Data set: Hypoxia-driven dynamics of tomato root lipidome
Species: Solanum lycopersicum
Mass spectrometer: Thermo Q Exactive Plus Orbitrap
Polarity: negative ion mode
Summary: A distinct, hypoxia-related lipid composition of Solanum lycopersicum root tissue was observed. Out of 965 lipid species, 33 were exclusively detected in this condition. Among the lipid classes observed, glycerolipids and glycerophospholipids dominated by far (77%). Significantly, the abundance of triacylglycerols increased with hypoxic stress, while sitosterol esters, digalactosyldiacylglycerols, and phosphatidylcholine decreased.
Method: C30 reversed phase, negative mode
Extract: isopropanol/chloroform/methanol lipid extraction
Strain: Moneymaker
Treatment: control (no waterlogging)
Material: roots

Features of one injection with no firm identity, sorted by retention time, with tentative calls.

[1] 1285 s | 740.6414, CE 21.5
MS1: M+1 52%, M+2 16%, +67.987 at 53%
694.6353 (100, C43H84NO5-), 70.4391 (12), 77.1838 (6)
Interpretation: The ion is C44H86NO7-. A better scan would help confirm this. (p = 0.95)

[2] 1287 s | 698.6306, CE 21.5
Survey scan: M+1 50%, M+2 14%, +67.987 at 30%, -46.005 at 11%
652.6255 (100, C41H82NO4-), 71.1718 (12), 71.1760 (10), 72.5154 (6), 566.4827 (4), 186.0819 (4)
Interpretation: The ion is C42H84NO6-. Likely class: Sphingolipids. (p = 0.93)

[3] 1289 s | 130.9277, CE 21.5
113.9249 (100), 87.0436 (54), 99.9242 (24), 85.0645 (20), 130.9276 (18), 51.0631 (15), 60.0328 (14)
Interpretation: Reads as inorganic or metal-containing ion. (p = 0.80) The spectrum may be mixed.
